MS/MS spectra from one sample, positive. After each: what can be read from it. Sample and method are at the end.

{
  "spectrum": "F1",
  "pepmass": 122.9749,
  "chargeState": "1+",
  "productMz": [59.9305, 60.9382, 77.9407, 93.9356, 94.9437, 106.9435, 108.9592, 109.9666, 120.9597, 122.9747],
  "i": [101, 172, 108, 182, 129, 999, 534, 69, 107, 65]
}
Likely inorganic or metal-containing ion. (p = 0.80). Retention time: 15.8 min.

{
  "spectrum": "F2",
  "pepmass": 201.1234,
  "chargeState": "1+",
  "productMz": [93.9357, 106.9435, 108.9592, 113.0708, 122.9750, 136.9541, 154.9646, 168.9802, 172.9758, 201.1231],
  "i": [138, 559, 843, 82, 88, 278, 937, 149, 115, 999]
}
Likely inorganic or metal-containing ion. (p = 0.80). Retention time: 15.9 min.

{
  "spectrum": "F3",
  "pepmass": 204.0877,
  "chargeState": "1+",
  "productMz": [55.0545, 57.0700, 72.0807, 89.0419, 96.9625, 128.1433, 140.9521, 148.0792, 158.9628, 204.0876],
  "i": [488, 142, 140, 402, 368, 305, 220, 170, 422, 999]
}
Ion formula probably C9H18NS2+. The call may need more than this one scan. (p = 0.79). Retention time: 15.9 min.
Fragment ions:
- 55.0545 C4H7+
- 57.0700 C4H9+
- 72.0807 C4H10N+
- 89.0419 C4H9S+
- 128.1433 C8H18N+ loss of CS2
- 204.0876 C9H18NS2+ precursor

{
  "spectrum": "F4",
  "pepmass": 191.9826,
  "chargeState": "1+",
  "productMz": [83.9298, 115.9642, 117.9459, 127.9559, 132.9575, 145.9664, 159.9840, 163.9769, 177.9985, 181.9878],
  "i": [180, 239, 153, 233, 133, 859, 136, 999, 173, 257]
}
Likely inorganic or metal-containing ion. (p = 0.80). Retention time: 15.9 min.

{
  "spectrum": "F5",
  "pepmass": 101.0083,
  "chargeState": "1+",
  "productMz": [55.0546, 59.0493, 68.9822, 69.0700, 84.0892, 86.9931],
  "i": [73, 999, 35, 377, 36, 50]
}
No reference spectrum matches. No confident formula. Retention time: 15.9 min.

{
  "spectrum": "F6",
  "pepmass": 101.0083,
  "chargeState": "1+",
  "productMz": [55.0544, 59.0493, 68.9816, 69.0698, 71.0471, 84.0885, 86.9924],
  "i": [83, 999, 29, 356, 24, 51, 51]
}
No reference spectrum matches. No confident formula. Retention time: 15.9 min.

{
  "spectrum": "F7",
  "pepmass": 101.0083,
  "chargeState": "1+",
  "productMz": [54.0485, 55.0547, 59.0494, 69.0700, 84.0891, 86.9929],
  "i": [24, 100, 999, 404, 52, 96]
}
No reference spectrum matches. No confident formula. Retention time: 15.8 min.

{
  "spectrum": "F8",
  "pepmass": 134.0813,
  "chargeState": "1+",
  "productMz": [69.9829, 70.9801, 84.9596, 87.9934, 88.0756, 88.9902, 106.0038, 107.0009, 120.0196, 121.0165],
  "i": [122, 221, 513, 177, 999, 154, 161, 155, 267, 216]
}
C5H12NO3+; most likely C5H11NO3 as [M+H]+. No structure assigned. Some main peaks are unassigned, so the spectrum may be mixed. Retention time: 15.8 min.

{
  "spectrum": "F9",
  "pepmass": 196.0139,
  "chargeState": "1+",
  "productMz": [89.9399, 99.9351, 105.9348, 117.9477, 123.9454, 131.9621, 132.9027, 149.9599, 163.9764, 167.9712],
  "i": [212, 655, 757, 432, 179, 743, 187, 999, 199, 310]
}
Likely inorganic or metal-containing ion. (p = 0.80). Retention time: 15.9 min.

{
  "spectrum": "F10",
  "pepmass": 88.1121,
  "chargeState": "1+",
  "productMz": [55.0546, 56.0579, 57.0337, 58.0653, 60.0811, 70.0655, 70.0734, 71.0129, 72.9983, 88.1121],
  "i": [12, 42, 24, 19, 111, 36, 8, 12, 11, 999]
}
C5H14N+; most likely C5H13N as [M+H]+. No structure assigned. Likely class: Organonitrogen compounds. (p = 0.89). Retention time: 15.9 min.
Chance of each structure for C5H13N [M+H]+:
- 19% N-ethylpropan-1-amine, CCCNCC
- 10% N,N-Diethylmethylamine, CCN(C)CC
- 4% N-ethylpropan-2-amine, CCNC(C)C
- 4% Isoamylamine, CC(C)CCN
- 4% Pentylamine, CCCCCN
- 59% something else
Fragment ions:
- 58.0653 C3H8N+ loss of C2H6
- 60.0811 C3H10N+ loss of C2H4
- 88.1121 C5H14N+ precursor

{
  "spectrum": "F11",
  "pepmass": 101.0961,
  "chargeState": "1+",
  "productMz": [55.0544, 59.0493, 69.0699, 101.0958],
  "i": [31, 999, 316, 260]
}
C6H13O+; most likely C6H12O as [M+H]+. No structure assigned. (p = 0.86). Retention time: 16.0 min.
Chance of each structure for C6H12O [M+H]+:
- 30% Methyl isobutyl ketone, CC(=O)CC(C)C
- 21% 1-methoxypent-1-ene, CCCC=COC
- 7% 1-methoxy-3-methylbut-1-ene, COC=CC(C)C
- 42% something else
Fragment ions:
- 59.0493 C3H7O+ loss of C3H6
- 69.0699 C5H9+ loss of CH4O
- 101.0958 C6H13O+ precursor

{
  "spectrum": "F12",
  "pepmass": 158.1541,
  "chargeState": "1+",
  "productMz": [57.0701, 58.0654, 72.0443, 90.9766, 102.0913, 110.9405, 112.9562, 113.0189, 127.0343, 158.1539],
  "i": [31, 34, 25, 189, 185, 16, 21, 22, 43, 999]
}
Ion formula probably C9H20NO+. Retention time: 15.8 min.

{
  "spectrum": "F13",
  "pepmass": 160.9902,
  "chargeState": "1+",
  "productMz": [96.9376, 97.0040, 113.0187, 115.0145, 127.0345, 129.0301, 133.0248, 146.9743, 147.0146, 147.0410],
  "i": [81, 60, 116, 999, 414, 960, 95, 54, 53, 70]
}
Reads as magnesium adduct ion (MgC7H5OS+). (p = 0.63). Retention time: 15.9 min.

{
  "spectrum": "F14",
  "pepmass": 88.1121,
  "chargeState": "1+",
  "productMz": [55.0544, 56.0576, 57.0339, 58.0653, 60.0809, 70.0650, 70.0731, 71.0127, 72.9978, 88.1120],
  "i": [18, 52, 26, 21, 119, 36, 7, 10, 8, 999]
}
C5H14N+; most likely C5H13N as [M+H]+. No structure assigned. (p = 0.89). Retention time: 15.9 min.
Chance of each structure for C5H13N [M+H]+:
- 19% N-ethylpropan-1-amine, CCCNCC
- 10% N,N-Diethylmethylamine, CCN(C)CC
- 4% N-ethylpropan-2-amine, CCNC(C)C
- 4% Isoamylamine, CC(C)CCN
- 4% Pentylamine, CCCCCN
- 59% something else
Fragment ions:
- 58.0653 C3H8N+ loss of C2H6
- 60.0809 C3H10N+ loss of C2H4
- 88.1120 C5H14N+ precursor

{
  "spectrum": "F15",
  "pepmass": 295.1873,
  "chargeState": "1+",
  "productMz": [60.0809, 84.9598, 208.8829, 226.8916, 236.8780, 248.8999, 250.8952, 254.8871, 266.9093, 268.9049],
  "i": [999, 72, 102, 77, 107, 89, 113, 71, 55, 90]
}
Ion formula probably C12H27N2O6+. The call may need more than this one scan. (p = 0.67). Retention time: 15.9 min.
Chance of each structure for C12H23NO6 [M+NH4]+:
- 6% CCC(C)OC1OC(CO)C(O)C(O)C1NC(C)=O
- 6% CCCCOC1OC(CO)C(O)C(O)C1NC(C)=O
- 5% tert-Butyl 2-acetamido-2-deoxy-b-glucopyranoside, CC(=O)NC1C(OC(C)(C)C)OC(CO)C(O)C1O
- 83% something else
Fragment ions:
- 60.0809 C3H10N+

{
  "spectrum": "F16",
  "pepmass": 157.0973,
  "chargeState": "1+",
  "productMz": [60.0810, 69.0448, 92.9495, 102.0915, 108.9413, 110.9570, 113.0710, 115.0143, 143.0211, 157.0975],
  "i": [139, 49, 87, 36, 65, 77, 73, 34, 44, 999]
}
Ion formula probably C7H13N2O2+. Retention time: 15.8 min.

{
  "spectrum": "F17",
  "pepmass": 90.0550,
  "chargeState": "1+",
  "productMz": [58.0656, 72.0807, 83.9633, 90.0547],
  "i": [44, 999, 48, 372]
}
Ion formula probably C3H8NO2+. Retention time: 15.8 min.

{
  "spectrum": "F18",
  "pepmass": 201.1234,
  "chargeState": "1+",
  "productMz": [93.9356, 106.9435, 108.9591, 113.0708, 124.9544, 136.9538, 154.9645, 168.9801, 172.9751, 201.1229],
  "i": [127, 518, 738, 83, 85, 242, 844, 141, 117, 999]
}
Likely inorganic or metal-containing ion. (p = 0.80). Retention time: 15.9 min.

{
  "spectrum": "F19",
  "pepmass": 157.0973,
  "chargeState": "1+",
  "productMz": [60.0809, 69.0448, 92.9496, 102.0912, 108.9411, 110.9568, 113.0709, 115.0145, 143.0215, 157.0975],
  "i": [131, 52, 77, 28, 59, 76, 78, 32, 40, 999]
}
Ion formula probably C7H13N2O2+. Retention time: 15.9 min.

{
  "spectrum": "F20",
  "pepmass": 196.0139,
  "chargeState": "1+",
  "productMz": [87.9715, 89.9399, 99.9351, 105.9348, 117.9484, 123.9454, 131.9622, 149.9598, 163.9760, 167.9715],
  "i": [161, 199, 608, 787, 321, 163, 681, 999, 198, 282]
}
Likely inorganic or metal-containing ion. (p = 0.80). Retention time: 15.8 min.

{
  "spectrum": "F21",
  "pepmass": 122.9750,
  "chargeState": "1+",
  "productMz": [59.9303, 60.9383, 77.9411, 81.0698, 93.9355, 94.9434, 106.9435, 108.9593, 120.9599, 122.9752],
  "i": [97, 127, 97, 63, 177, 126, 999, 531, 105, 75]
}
Likely inorganic or metal-containing ion. (p = 0.80). Retention time: 15.9 min.

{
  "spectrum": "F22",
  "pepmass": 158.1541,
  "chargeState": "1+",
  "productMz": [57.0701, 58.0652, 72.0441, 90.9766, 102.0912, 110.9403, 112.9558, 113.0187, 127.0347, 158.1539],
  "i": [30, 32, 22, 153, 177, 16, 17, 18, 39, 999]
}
Ion formula probably C9H20NO+. (p = 0.67). Retention time: 15.9 min.
Fragment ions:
- 57.0701 C4H9+
- 58.0652 C3H8N+
- 72.0441 C3H6NO+ loss of C6H14
- 102.0912 C5H12NO+ loss of C4H8
- 158.1539 C9H20NO+ precursor

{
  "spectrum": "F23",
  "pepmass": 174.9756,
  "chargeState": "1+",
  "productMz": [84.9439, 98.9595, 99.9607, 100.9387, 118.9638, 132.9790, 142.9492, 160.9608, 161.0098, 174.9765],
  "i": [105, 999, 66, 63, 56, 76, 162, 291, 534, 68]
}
Likely inorganic or metal-containing ion. (p = 0.80). Retention time: 15.8 min.

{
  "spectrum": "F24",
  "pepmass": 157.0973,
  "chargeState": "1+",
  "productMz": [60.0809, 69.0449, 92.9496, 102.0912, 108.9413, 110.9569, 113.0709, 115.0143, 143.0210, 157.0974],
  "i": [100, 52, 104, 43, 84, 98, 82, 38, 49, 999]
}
Ion formula probably C7H13N2O2+. Retention time: 15.8 min.

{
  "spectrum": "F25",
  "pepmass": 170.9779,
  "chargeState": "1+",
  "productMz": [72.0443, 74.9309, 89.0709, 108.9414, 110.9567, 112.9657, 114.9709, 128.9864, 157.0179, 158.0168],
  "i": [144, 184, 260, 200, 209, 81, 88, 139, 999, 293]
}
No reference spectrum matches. No confident formula. Losses from the precursor: C2H4O2 to 110.9567. Retention time: 15.8 min.

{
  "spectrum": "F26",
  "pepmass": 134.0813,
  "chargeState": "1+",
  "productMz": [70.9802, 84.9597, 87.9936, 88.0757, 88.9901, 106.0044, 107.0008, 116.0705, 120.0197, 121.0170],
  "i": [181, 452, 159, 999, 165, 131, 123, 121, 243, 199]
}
C5H12NO3+; most likely C5H11NO3 as [M+H]+. No structure assigned. Some main peaks are unassigned, so the spectrum may be mixed. Retention time: 15.8 min.

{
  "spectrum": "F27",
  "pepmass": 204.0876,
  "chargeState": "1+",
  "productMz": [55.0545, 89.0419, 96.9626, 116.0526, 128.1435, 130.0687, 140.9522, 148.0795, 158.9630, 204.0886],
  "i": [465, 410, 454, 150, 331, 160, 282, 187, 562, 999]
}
Composition C9H18NS2+; not identified further. Another ion of the same compound would help confirm this. (p = 0.95). Retention time: 15.8 min.
Fragment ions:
- 55.0545 C4H7+
- 89.0419 C4H9S+
- 116.0526 C5H10NS+ loss of C4H8S
- 128.1435 C8H18N+ loss of CS2
- 130.0687 C6H12NS+ loss of C3H6S
- 204.0886 C9H18NS2+ precursor

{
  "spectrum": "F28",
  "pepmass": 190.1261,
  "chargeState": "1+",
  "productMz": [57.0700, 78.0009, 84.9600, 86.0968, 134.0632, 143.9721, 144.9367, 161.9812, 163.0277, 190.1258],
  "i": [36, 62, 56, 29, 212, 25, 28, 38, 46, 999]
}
Ion formula probably C9H20NOS+. (p = 0.82). Retention time: 15.8 min.
Fragment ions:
- 57.0700 C4H9+
- 78.0009 CH4NOS+
- 86.0968 C5H12N+
- 134.0632 C5H12NOS+ loss of C4H8
- 190.1258 C9H20NOS+ precursor

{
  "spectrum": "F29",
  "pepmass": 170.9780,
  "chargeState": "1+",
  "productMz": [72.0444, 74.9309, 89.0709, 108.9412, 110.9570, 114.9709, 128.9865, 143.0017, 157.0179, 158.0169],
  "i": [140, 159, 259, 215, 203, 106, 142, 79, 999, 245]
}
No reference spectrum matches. No confident formula. Losses from the precursor: C2H4O2 to 110.9570. Retention time: 15.9 min.

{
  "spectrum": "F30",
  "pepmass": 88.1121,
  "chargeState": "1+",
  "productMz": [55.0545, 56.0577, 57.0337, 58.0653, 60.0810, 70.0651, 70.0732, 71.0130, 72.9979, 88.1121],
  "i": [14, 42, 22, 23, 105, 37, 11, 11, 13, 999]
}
C5H14N+; most likely C5H13N as [M+H]+. No structure assigned. Retention time: 15.8 min.

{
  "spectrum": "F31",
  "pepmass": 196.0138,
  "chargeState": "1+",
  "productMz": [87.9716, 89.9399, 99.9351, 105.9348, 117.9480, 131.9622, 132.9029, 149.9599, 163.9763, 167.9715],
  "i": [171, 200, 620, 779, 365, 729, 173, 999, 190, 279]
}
Likely inorganic or metal-containing ion. (p = 0.80). Retention time: 15.8 min.

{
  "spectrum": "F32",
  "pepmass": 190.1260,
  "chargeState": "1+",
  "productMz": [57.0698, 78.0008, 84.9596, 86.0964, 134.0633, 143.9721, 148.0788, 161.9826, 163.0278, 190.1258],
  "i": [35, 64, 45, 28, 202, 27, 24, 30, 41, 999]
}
Ion formula probably C9H20NOS+. (p = 0.82). Retention time: 16.0 min.
Fragment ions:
- 57.0698 C4H9+
- 78.0008 CH4NOS+
- 86.0964 C5H12N+
- 134.0633 C5H12NOS+ loss of C4H8
- 148.0788 C6H14NOS+ loss of C3H6
- 190.1258 C9H20NOS+ precursor

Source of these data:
Sample origin: Mus musculus
Mass spectrometer: Q Exactive HF
Material: pancreatic islets
Data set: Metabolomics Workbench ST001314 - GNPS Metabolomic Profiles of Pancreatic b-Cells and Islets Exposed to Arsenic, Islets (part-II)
Tags: GNPS, Metabolomics, Metabolomics Workbench
